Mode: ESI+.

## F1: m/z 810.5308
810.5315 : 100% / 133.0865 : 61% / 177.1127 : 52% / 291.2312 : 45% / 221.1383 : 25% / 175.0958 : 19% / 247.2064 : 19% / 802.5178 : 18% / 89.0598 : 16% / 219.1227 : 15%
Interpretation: Small ions: 89.0598 C4H9O2+. Often a marker: 89.0598 (polyethylene glycol unit); isomers are possible. No formula scored well. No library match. It comes off at 411 s.

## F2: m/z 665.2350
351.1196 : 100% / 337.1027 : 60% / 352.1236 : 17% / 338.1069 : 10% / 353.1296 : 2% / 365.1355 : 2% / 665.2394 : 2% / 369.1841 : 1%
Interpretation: Formula candidates: C37H38NaO10+ (100% of fragment height). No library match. It comes off at 400 s.

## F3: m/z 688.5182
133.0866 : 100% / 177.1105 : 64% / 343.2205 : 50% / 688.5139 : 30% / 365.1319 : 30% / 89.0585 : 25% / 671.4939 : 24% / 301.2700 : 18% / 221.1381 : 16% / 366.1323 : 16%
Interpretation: Tentative composition C34H74NO12+. This scan alone may not settle the call. It comes off at 422 s.

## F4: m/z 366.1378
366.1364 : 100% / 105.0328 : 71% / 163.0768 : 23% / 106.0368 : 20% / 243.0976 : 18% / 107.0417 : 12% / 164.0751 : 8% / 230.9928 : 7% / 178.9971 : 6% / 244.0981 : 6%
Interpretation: Tentative composition C14H24NO10+. Possibly formed in the source. It comes off at 425 s.

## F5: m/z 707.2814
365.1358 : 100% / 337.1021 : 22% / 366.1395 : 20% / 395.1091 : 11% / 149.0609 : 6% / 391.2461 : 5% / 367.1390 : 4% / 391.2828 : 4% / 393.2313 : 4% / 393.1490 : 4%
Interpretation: Tentative composition C40H44NaO10+. This ion alone may not settle the call. (p = 0.59). It comes off at 398 s.
Fragment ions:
  337.1021: C18H18NaO5+
  395.1091: C20H20NaO7+

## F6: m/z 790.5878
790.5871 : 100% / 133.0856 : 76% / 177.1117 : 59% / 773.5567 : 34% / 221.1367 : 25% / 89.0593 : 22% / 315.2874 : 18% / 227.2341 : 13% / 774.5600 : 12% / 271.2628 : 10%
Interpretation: Tentative composition C39H84NO14+. (p = 0.67). It comes off at 441 s.
Chance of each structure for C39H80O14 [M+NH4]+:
  CCCCCCCCCCCCCOCCOCCOCCOCCOCCOCCOCCOCCOCCOCCOCCOCCOCCO 22%
  CC(C)CCCCCCCCCCOCCOCCOCCOCCOCCOCCOCCOCCOCCOCCOCCOCCOCCO 4%
  not listed 74%
Fragment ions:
  89.0593: C4H9O2+
  133.0856: C6H13O3+
  177.1117: C8H17O4+
  221.1367: C10H21O5+
  271.2628: C17H35O2+
  315.2874: C19H39O3+
  773.5567: C39H81O14+
  790.5871: precursor

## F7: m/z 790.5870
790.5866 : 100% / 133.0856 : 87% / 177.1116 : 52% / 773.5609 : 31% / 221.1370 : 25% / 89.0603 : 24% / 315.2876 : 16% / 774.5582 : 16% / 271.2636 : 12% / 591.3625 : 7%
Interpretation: Tentative composition C39H84NO14+. (p = 0.67). It comes off at 439 s.
Chance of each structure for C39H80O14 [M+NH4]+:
  CCCCCCCCCCCCCOCCOCCOCCOCCOCCOCCOCCOCCOCCOCCOCCOCCOCCO 22%
  CC(C)CCCCCCCCCCOCCOCCOCCOCCOCCOCCOCCOCCOCCOCCOCCOCCOCCO 4%
  not listed 74%
Fragment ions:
  89.0603: C4H9O2+
  133.0856: C6H13O3+
  177.1116: C8H17O4+
  221.1370: C10H21O5+
  271.2636: C17H35O2+
  315.2876: C19H39O3+
  773.5609: C39H81O14+
  774.5582: C38H80NO14+
  790.5866: precursor

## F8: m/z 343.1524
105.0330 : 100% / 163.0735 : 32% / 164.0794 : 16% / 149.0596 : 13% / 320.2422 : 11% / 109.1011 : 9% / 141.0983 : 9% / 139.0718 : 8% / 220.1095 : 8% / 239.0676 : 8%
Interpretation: [M+H]+ of C20H22O5; a weak lead is Di(propylene glycol) dibenzoate, CC(COCC(C)OC(=O)c1ccccc1)OC(=O)c1ccccc1 or something close to it. (p = 0.58). It comes off at 406 s.
Chance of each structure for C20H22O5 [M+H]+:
  Di(propylene glycol) dibenzoate, CC(COCC(C)OC(=O)c1ccccc1)OC(=O)c1ccccc1 41%
  2-(2-benzoyloxypropoxy)propyl benzoate, CC(COC(=O)c1ccccc1)OCC(C)OC(=O)c1ccccc1 6%
  not listed 53%
Fragment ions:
  105.0330: C7H5O+
  109.1011: C8H13+
  149.0596: C9H9O2+

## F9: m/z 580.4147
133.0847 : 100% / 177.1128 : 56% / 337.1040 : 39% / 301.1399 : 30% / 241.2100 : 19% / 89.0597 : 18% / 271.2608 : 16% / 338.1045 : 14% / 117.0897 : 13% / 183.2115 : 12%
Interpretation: Small ions: 89.0597 C4H9O2+. Often a marker: 89.0597 (polyethylene glycol unit); isomers are possible. No formula scored well. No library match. It comes off at 437 s.

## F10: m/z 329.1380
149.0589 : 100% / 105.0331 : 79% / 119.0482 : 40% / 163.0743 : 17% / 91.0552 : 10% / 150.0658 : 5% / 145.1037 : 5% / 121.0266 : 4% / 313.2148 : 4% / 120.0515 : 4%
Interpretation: Ion C19H21O5+, likely [M+H]+ of C19H20O5; structure open. This scan alone may not settle the call. (p = 0.82). It comes off at 402 s.
Fragment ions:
  105.0331: C7H5O+
  119.0482: C8H7O+
  149.0589: C9H9O2+
  163.0743: C10H11O2+

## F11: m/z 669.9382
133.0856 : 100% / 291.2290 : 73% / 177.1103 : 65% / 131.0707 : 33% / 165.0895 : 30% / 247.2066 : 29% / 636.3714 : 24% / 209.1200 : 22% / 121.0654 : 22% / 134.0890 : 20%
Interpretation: Small ions: 133.0856 C6H13O3+, 131.0707 C6H11O3+. Often a marker: 133.0856 (polyethylene glycol unit); isomers are possible. No formula scored well. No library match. It comes off at 419 s.

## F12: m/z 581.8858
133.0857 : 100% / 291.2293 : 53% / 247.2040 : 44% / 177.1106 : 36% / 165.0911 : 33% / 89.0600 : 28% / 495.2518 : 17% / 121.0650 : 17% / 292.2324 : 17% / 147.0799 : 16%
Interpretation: Small ions: 165.0911 C10H13O2+, 133.0857 C6H13O3+, 121.0650 C8H9O+, 89.0600 C4H9O2+. Often a marker: 133.0857 (polyethylene glycol unit), 89.0600 (polyethylene glycol unit); isomers are possible. No formula scored well. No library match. It comes off at 420 s.

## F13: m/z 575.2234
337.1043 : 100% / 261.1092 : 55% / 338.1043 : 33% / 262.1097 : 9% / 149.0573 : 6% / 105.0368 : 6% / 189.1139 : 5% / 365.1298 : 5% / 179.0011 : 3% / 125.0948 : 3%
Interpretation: Tentative composition C31H36NaO9+. (p = 0.60). It comes off at 388 s.
Fragment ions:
  149.0573: C7H10NaO2+
  261.1092: C13H18NaO4+

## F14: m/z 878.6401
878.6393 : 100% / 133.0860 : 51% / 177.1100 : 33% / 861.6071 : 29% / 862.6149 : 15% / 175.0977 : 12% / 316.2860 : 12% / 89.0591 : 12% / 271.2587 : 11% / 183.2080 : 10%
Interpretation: Tentative composition C43H92NO16+. This scan alone may not settle the call. It comes off at 431 s.

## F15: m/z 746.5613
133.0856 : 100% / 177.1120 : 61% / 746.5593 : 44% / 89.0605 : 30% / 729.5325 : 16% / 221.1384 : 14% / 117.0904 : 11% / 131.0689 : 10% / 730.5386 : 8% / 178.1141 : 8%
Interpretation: Tentative composition C37H80NO13+. (p = 0.53). It comes off at 438 s.
Chance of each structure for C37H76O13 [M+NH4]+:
  CCCCCCCCCCCCCOCCOCCOCCOCCOCCOCCOCCOCCOCCOCCOCCOCCO 28%
  CC(C)CCCCCCCCCCOCCOCCOCCOCCOCCOCCOCCOCCOCCOCCOCCOCCO 4%
  CCCCCCC(CCCCC)COCCOCCOCCOCCOCCOCCOCCOCCOCCOCCOCCOCCO 3%
  not listed 65%
Fragment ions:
  117.0904: C6H13O2+
  133.0856: C6H13O3+
  177.1120: C8H17O4+
  221.1384: C10H21O5+
  729.5325: C37H77O13+
  746.5593: precursor

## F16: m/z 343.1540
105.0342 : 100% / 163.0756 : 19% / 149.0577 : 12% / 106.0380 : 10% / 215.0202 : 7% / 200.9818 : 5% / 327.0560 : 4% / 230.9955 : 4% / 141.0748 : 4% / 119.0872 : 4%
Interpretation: [M+H]+ of C20H22O5; a weak lead is Di(propylene glycol) dibenzoate, CC(COCC(C)OC(=O)c1ccccc1)OC(=O)c1ccccc1 or something close to it. (p = 0.58). It comes off at 385 s.
Chance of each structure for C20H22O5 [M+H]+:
  Di(propylene glycol) dibenzoate, CC(COCC(C)OC(=O)c1ccccc1)OC(=O)c1ccccc1 21%
  2-(2-benzoyloxypropoxy)propyl benzoate, CC(COC(=O)c1ccccc1)OCC(C)OC(=O)c1ccccc1 3%
  not listed 76%
Fragment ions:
  105.0342: C7H5O+
  163.0756: C10H11O2+

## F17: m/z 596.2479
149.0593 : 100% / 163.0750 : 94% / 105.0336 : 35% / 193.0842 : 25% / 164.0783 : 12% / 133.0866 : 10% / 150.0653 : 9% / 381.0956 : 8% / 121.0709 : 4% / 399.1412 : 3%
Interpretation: Ion C32H38NO10+, likely [M+NH4]+ of C32H34O10; structure open. (p = 0.88). It comes off at 452 s.
Fragment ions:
  105.0336: C7H5O+
  149.0593: C9H9O2+
  163.0750: C10H11O2+
  381.0956: C21H17O7+

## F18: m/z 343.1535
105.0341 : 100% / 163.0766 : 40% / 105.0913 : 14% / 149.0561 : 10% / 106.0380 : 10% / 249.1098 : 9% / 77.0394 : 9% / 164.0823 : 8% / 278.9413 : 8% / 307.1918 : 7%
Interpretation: [M+H]+ of C20H22O5; probably Di(propylene glycol) dibenzoate, CC(COCC(C)OC(=O)c1ccccc1)OC(=O)c1ccccc1 or a near isomer. (p = 0.75). It comes off at 404 s.
Chance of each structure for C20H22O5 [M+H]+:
  Di(propylene glycol) dibenzoate, CC(COCC(C)OC(=O)c1ccccc1)OC(=O)c1ccccc1 43%
  3-(2-benzoyloxypropoxy)propyl benzoate, CC(COCCCOC(=O)c1ccccc1)OC(=O)c1ccccc1 10%
  2-(2-benzoyloxypropoxy)propyl benzoate, CC(COC(=O)c1ccccc1)OCC(C)OC(=O)c1ccccc1 9%
  not listed 38%
Fragment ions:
  105.0341: C7H5O+
  105.0913: C5H13O2+

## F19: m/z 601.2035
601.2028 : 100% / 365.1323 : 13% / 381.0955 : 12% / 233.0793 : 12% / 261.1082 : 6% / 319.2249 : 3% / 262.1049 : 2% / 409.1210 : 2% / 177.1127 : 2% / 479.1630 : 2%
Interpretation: Tentative composition C32H34NaO10+. This scan alone may not settle the call. (p = 0.81). It comes off at 444 s.
Fragment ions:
  233.0793: C13H13O4+
  261.1082: C13H18NaO4+
  365.1323: C29H17+
  381.0955: C21H17O7+
  601.2028: precursor

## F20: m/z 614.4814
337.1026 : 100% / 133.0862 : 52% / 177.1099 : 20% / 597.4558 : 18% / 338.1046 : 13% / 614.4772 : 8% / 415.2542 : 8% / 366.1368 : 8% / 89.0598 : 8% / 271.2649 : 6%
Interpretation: Tentative composition C31H68NO10+. It comes off at 438 s.

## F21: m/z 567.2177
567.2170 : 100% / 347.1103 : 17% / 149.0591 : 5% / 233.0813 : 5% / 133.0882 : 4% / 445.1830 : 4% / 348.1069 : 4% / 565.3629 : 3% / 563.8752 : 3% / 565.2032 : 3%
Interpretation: [M+Na]+ of C29H36O10; a weak lead is 10-Deacetylbaccatin III, CC(=O)OC12COC1CC(O)C1(C)C(=O)C(O)C3=C(C)C(O)CC(O)(C(OC(=O)c4ccccc4)C21)C3(C)C or something close to it. (p = 0.55). It comes off at 435 s.
Chance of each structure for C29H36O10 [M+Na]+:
  10-Deacetylbaccatin III, CC(=O)OC12COC1CC(O)C1(C)C(=O)C(O)C3=C(C)C(O)CC(O)(C(OC(=O)c4ccccc4)C21)C3(C)C 34%
  not listed 66%
Fragment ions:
  149.0591: C9H9O2+
  233.0813: C13H13O4+
  567.2170: precursor

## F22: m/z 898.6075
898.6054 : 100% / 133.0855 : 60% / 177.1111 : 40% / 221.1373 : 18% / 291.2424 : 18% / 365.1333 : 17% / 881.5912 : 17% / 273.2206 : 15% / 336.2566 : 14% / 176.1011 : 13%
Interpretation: Tentative composition C45H88NO16+. This scan alone may not settle the call. It comes off at 429 s.

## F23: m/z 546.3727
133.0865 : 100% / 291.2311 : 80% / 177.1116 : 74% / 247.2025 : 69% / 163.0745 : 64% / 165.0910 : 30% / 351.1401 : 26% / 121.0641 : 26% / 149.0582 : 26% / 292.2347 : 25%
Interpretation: Small ions: 165.0910 C10H13O2+. No formula scored well. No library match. It comes off at 423 s.

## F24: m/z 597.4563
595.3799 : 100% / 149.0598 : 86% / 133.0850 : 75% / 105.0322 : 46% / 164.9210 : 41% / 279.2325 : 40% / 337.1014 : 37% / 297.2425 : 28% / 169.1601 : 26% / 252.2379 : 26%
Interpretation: Tentative composition C31H65O10+. This scan alone may not settle the call. Some main peaks are unassigned, so the spectrum may be mixed. It comes off at 446 s.

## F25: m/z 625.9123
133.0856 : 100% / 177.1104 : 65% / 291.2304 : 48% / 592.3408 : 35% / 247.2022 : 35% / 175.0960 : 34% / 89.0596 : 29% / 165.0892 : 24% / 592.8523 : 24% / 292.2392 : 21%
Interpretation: Small ions: 133.0856 C6H13O3+, 89.0596 C4H9O2+. Often a marker: 133.0856 (polyethylene glycol unit), 89.0596 (polyethylene glycol unit); isomers are possible. No formula scored well. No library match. It comes off at 420 s.

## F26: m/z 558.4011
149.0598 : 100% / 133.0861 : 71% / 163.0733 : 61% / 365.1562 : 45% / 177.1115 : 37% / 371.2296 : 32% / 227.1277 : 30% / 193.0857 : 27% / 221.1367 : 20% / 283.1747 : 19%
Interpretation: Small ions: 133.0861 C6H13O3+. Often a marker: 133.0861 (polyethylene glycol unit); isomers are possible. No formula scored well. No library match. It comes off at 438 s.

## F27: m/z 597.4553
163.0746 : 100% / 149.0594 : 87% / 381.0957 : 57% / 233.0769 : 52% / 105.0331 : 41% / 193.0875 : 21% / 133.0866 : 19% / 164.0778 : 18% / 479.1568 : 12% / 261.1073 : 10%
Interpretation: Tentative composition C31H65O10+. This scan alone may not settle the call. (p = 0.79). It comes off at 448 s.
Chance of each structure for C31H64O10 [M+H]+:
  CCCCCCCCCCCCCOCCOCCOCCOCCOCCOCCOCCOCCOCCO 9%
  CC(C)CCCCCCCCCCOCCOCCOCCOCCOCCOCCOCCOCCOCCO 4%
  COCCCCCCC(OC)C(CCCCCCCCOCCOCCOCCOCCOCCOCCO)OC 3%
  not listed 84%
Fragment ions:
  105.0331: C7H5O+
  149.0594: C9H9O2+
  163.0746: C10H11O2+

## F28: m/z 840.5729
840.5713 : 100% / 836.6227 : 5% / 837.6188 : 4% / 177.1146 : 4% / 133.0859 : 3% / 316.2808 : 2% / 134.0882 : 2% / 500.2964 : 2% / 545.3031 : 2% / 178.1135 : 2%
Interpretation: Tentative composition C46H83NO10P+. This scan alone may not settle the call. It comes off at 447 s.

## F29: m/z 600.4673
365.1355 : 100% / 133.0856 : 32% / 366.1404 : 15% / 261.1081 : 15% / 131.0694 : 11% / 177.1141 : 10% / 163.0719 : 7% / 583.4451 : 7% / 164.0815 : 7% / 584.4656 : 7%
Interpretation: Tentative composition C30H66NO10+. Some main peaks are unassigned, so the spectrum may be mixed. It comes off at 426 s.

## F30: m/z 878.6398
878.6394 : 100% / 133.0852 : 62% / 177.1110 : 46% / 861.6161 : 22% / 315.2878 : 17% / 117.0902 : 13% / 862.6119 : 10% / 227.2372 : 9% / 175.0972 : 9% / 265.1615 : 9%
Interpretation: Ion C43H92NO16+, likely [M+NH4]+ of C43H88O16; structure open. (p = 0.71). It comes off at 436 s.
Chance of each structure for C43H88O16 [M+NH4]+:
  CCCCCCCCCCCCCOCCOCCOCCOCCOCCOCCOCCOCCOCCOCCOCCOCCOCCOCCOCCO 42%
  CC(C)CCCCCCCCCCOCCOCCOCCOCCOCCOCCOCCOCCOCCOCCOCCOCCOCCOCCOCCO 7%
  not listed 51%
Fragment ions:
  117.0902: C6H13O2+
  133.0852: C6H13O3+
  177.1110: C8H17O4+
  227.2372: C15H31O+
  315.2878: C19H39O3+
  861.6161: C43H89O16+
  878.6394: precursor

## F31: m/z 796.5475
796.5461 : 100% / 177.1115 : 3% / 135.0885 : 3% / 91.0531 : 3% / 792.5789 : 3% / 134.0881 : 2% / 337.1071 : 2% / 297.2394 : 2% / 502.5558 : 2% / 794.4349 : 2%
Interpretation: Tentative composition C44H79NO9P+. This scan alone may not settle the call. It comes off at 444 s.

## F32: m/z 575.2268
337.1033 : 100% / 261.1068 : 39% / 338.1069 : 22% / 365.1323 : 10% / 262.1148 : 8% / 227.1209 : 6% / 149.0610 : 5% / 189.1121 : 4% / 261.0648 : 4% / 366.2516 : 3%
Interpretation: Tentative composition C31H36NaO9+. (p = 0.60). It comes off at 392 s.
Fragment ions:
  189.1121: C9H17O4+
  337.1033: C18H18NaO5+

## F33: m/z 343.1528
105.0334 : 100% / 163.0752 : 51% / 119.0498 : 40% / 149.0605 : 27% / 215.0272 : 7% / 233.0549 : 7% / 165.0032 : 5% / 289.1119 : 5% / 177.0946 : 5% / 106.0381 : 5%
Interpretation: [M+H]+ of C20H22O5; probably Di(propylene glycol) dibenzoate, CC(COCC(C)OC(=O)c1ccccc1)OC(=O)c1ccccc1 or a near isomer. (p = 0.87). It comes off at 402 s.
Chance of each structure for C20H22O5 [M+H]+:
  Di(propylene glycol) dibenzoate, CC(COCC(C)OC(=O)c1ccccc1)OC(=O)c1ccccc1 44%
  2-(2-benzoyloxypropoxy)propyl benzoate, CC(COC(=O)c1ccccc1)OCC(C)OC(=O)c1ccccc1 10%
  3-(3-benzoyloxypropoxy)propyl benzoate, O=C(OCCCOCCCOC(=O)c1ccccc1)c1ccccc1 8%
  2-(1-benzoyloxypropan-2-yloxy)propyl benzoate, CC(COC(=O)c1ccccc1)OC(C)COC(=O)c1ccccc1 3%
  not listed 35%
Fragment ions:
  105.0334: C7H5O+
  119.0498: C8H7O+
  163.0752: C10H11O2+

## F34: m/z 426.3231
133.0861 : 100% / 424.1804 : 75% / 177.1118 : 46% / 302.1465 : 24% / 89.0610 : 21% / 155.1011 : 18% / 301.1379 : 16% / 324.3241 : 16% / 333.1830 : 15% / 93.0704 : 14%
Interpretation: Small ions: 133.0861 C6H13O3+, 93.0704 C7H9+. Often a marker: 133.0861 (polyethylene glycol unit); isomers are possible. No formula scored well. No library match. It comes off at 447 s.

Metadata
Species: Homo sapiens
Acquired on: maXis
Study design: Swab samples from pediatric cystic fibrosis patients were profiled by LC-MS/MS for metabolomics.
Clinical group: pediatric cystic fibrosis
Method: maXis LC-MS/MS
Project: Pediatric CF samples
